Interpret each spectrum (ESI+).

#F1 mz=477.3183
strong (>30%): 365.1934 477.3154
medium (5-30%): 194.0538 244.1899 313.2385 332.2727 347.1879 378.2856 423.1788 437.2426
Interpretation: Tentative composition C26H46NaO6+. Retention 550 s.

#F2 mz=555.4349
strong (>30%): 216.1009 [C13H14NO2+] 234.1134 [C13H16NO3+] 236.1259 334.1219 446.2579
medium (5-30%): 178.1158 207.1138 208.1268 237.1302 272.1251 [C13H20O6+•]
Interpretation: Ion C31H59N2O6+, likely [M+NH4]+ of C31H55NO6; structure open. Another ion of the same compound would help confirm this. Confidence 0.76. Retention 550 s.

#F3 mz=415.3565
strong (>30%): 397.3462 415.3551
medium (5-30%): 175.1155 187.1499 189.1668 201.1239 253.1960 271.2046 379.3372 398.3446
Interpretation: Ion C28H47O2+, likely [M+H]+ of C28H46O2; structure open. Retention 552 s.

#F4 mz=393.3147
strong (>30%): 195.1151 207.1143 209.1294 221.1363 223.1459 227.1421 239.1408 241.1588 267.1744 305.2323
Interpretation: Tentative composition C28H41O+. This scan alone may not settle the call. Much of the strong signal is not assigned to this ion. Retention 552 s.

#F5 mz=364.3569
strong (>30%): 282.2800 [C18H36NO+ (C6H10 lost)] 364.3566 [precursor]
medium (5-30%): 247.2415 [C18H31+] 265.2527 [C18H33O+ (C6H13N lost)] 283.2831
weak (<5%): 182.1589 212.2020 240.2342 240.2704 248.2444
Interpretation: Ion C24H46NO+, likely [M+H]+ of C24H45NO; structure open. This scan alone may not settle the call. Confidence 0.73. Retention 553 s.

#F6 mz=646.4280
strong (>30%): 586.4059 [C33H57NNaO6+ (C2H4O2 lost)] 646.4293 [precursor]
medium (5-30%): 262.1458 280.1558 474.2826 [C25H41NNaO6+] 526.3878 534.2992 587.4136 [C33H58NNaO6+•]
weak (<5%): 234.1479 [C14H20NO2+] 298.1604
Interpretation: Tentative composition C35H61NNaO8+. Confidence 0.69. Retention 553 s.

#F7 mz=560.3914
strong (>30%): 388.2443 [C21H35NNaO4+] 500.3700 [C29H51NNaO4+ (C2H4O2 lost)] 560.3912 [precursor]
medium (5-30%): 190.1216 [C12H16NO+] 236.1279 [C13H18NO3+] 254.1381 [C13H20NO4+] 305.1720 [C16H26NaO4+] 448.2664 [C23H39NNaO6+] 449.2702 501.3730
Interpretation: Ion C31H55NNaO6+, likely [M+Na]+ of C31H55NO6; structure open. Confidence 0.83. Retention 554 s.

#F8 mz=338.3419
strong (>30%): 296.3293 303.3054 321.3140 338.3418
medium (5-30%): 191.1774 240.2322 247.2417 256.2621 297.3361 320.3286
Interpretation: A weak lead: FA 22:1 amide, C22H43NO, [M+H]+. Retention 555 s.

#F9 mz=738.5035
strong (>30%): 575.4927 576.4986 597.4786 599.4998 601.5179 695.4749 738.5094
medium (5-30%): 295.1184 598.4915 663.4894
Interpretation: A weak lead: PE 36:5, C41H72NO8P, [M+H]+. Retention 561 s.

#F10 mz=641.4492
strong (>30%): 477.3186
medium (5-30%): 263.1322 281.1384 [C15H21O5+] 317.1839 [C16H26N2NaO3+] 318.1963 335.1961 [C18H27N2O4+] 388.2538 418.2888 478.3194 492.3066
Interpretation: Tentative composition C36H62N2NaO6+. Another ion of the same compound would help confirm this. Confidence 0.59. Retention 562 s.

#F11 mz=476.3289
strong (>30%): 291.1150 [C16H20O3P+] 347.1764 [C20H28O3P+]
medium (5-30%): 235.0534 236.0530 292.1160 348.1797 365.1960 403.2352
Interpretation: [M+NH4]+ of C28H43O3P; best candidate, uncertain: bis(2,4-ditert-butylphenyl) hydrogen phosphite, CC(C)(C)c1ccc(OP(O)Oc2ccc(C(C)(C)C)cc2C(C)(C)C)c(C(C)(C)C)c1. Likely class: Benzene and substituted derivatives. Confidence 0.56. Retention 565 s.
Structure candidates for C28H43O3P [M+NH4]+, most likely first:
- 56% bis(2,4-ditert-butylphenyl) hydrogen phosphite, CC(C)(C)c1ccc(OP(O)Oc2ccc(C(C)(C)C)cc2C(C)(C)C)c(C(C)(C)C)c1
- 44% something else

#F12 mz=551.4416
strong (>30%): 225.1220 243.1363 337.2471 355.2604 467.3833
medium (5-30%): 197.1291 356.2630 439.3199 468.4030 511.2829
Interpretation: Tentative composition C32H59N2O5+. Retention 565 s.

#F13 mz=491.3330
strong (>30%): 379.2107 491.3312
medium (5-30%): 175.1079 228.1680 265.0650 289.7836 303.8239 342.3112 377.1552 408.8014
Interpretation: Tentative composition C27H48NaO6+. Retention 568 s.

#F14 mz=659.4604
strong (>30%): 599.4375 [C34H60N2NaO5+ (C2H4O2 lost)] 659.4590 [precursor]
medium (5-30%): 223.1397 269.1497 465.3350 [C29H46NaO3+] 547.3355 [C28H48N2NaO7+] 548.3380 577.4553 578.4514 600.4435
Interpretation: Ion C36H64N2NaO7+, likely [M+Na]+ of C36H64N2O7; structure open. Likely class: Carboxylic acids and derivatives. This scan alone may not settle the call. Confidence 0.82. Retention 568 s.

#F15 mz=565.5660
strong (>30%): 282.2778 [C18H36NO+] 310.3096 [C20H40NO+]
medium (5-30%): 247.2073 283.2827 299.3065 [C18H39N2O+] 300.3118 309.3260 [C20H41N2+] 311.3179 312.3106 327.3398
Interpretation: Likely N-[2-(hexadecanoylamino)ethyl]octadecanamide, CCCCCCCCCCCCCCCCCC(=O)NCCNC(=O)CCCCCCCCCCCCCCC or a close isomer (C36H72N2O2, [M+H]+). Confidence 0.71. Retention 569 s.
Structure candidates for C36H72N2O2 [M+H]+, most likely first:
- 71% N-[2-(hexadecanoylamino)ethyl]octadecanamide, CCCCCCCCCCCCCCCCCC(=O)NCCNC(=O)CCCCCCCCCCCCCCC
- 29% something else

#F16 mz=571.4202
strong (>30%): 213.0763 [C10H13O5+]
medium (5-30%): 193.0514 195.0623 207.0631 208.0692 213.0120 214.0804 279.1936 376.4557 387.2535
Interpretation: Tentative composition C32H59O8+. This scan alone may not settle the call. Confidence 0.78. Retention 574 s.
Structure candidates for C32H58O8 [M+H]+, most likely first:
- 9% tris(2-ethylhexyl) 2-acetyloxypropane-1,2,3-tricarboxylate, CCCCC(CC)COC(=O)CC(CC(=O)OCC(CC)CCCC)(OC(C)=O)C(=O)OCC(CC)CCCC
- 3% CCCCOC(=O)C(CCCC)(CCCC)C(O)(C(=O)OCCCC)C(CCCC)(C(C)=O)C(=O)OCCCC
- 88% something else

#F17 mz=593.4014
strong (>30%): 591.3856 593.4021 [precursor]
medium (5-30%): 213.0740 [C8H14NaO5+] 479.2589 [C24H40NaO8+] 481.2755 [C24H42NaO8+] 482.2791 531.3605
weak (<5%): 211.0601 [C10H11O5+] 480.2642 533.3799 [C30H54NaO6+ (C2H4O2 lost)]
Interpretation: Ion C32H58NaO8+, likely [M+Na]+ of C32H58O8; structure open. Confidence 0.82. Retention 575 s.
Structure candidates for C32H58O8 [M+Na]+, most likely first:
- 34% tris(2-ethylhexyl) 2-acetyloxypropane-1,2,3-tricarboxylate, CCCCC(CC)COC(=O)CC(CC(=O)OCC(CC)CCCC)(OC(C)=O)C(=O)OCC(CC)CCCC
- 8% CC(=O)OC(CC(=O)OCCCCCC(C)C)(CC(=O)OCCCCCC(C)C)C(=O)OCCCCCC(C)C
- 58% something else

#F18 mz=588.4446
strong (>30%): 213.0766 [C10H13O5+]
medium (5-30%): 185.0793 193.0466 195.0633 211.0613 214.0791 229.0694 [C10H13O6+] 269.1407 285.1359 479.2597
Interpretation: Tentative composition C32H62NO8+. Another ion of the same compound would help confirm this. Confidence 0.69. Retention 575 s.

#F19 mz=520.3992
strong (>30%): 250.1431 [C14H20NO3+] 520.4009 [precursor]
medium (5-30%): 190.1222 [C12H16NO+] 191.1075 [C12H15O2+] 209.1160 232.1340 [C14H18NO2+] 251.1473 278.1389 [C15H20NO4+] 296.1504 [C15H22NO5+] 408.2746 [C23H38NO5+]
Interpretation: Tentative composition C31H54NO5+. This scan alone may not settle the call. Confidence 0.77. Retention 576 s.

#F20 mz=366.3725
strong (>30%): 199.9649 284.2934 [C18H38NO+ (C6H10 lost)]
medium (5-30%): 285.2955 366.3712 [precursor]
weak (<5%): 166.9863
Interpretation: Ion C24H48NO+, likely [M+H]+ of C24H47NO; structure open. This scan alone may not settle the call. Confidence 0.84. Retention 576 s.
Structure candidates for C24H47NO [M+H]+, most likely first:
- 23% N-cyclohexyloctadecanamide, CCCCCCCCCCCCCCCCCC(=O)NC1CCCCC1
- 77% something else

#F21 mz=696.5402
strong (>30%): 206.1902 [C14H24N+] 234.2216 [C16H28N+] 516.4781 [C34H62NO2+]
medium (5-30%): 207.1920 517.4859 [C34H63NO2+•] 518.4938 [C34H64NO2+] 575.4996 693.4783 694.4683
weak (<5%): 633.4386
Interpretation: A weak lead: HexCer 34:3;O2, C40H73NO8, [M+H]+. Confidence 0.58. Retention 577 s.

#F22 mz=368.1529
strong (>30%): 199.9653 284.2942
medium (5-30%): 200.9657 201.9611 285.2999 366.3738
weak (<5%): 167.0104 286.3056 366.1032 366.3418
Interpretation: Tentative composition C19H30NS3+. Much of the strong signal is not assigned to this ion. Retention 577 s.

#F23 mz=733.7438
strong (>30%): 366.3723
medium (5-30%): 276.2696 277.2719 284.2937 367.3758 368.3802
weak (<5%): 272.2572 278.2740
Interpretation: Tentative composition C48H95N2O2+. The selected precursor is its M+2 isotope peak. Confidence 0.68. Retention 581 s.

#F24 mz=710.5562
strong (>30%): 276.2684 [C19H34N+]
medium (5-30%): 259.2384 272.2552 277.2670 310.1256 312.1384 368.3172 [C22H42NO3+] 518.2778 530.4948 [C35H64NO2+] 707.4979
Interpretation: Probably HexCer 35:3;O2, C41H75NO8, as [M+H]+. Confidence 0.75. Retention 582 s.

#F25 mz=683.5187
strong (>30%): 308.1492 [C16H22NO5+]
medium (5-30%): 234.1475 [C14H20NO2+] 244.1329 [C15H18NO2+] 262.1423 [C15H20NO3+] 280.1552 [C15H22NO4+] 288.1223 [C16H18NO4+] 290.1376 [C16H20NO4+] 306.1337 [C16H20NO5+] 309.1535 519.3690
Interpretation: Tentative composition C38H71N2O8+. Another ion of the same compound would help confirm this. Confidence 0.67. Retention 583 s.

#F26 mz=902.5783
strong (>30%): 599.5001 [C39H67O4+] 600.5082 [C35H71NO4P+]
medium (5-30%): 220.0382 263.2376 [C18H31O+] 305.9820 337.2752 601.5184 [C39H69O4+] 602.5226 603.5237 899.6044
Interpretation: Tentative composition C47H85NO13P+. Confidence 0.68. Retention 583 s.

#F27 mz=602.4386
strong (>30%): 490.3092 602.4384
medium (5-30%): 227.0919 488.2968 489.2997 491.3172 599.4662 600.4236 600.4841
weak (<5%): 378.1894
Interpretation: Tentative composition C34H61NNaO6+. This scan alone may not settle the call. Retention 584 s.

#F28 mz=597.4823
strong (>30%): 264.1237 [C14H18NO4+]
medium (5-30%): 190.1222 [C12H16NO+] 192.1397 220.0952 236.1275 [C13H18NO3+] 262.1050 265.1273 282.1322 [C14H20NO5+] 319.2224 [C15H31N2O5+] 488.2993
Interpretation: Tentative composition C34H65N2O6+. Another ion of the same compound would help confirm this. Confidence 0.70. Retention 585 s.

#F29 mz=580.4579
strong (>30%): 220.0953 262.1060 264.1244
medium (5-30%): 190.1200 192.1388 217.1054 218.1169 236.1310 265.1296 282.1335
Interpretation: Tentative composition C34H62NO6+. Another ion of the same compound would help confirm this. Retention 586 s.

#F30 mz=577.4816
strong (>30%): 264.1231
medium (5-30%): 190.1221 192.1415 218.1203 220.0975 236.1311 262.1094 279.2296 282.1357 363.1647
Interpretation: Tentative composition C36H65O5+. This scan alone may not settle the call. Much of the strong signal is not assigned to this ion. Retention 587 s.

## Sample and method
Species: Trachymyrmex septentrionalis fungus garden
Instrument: maXis
Method: C18 reversed phase, ESI, maXis Q-TOF
Material: fungus garden
Extract: dichloromethane/methanol
Title: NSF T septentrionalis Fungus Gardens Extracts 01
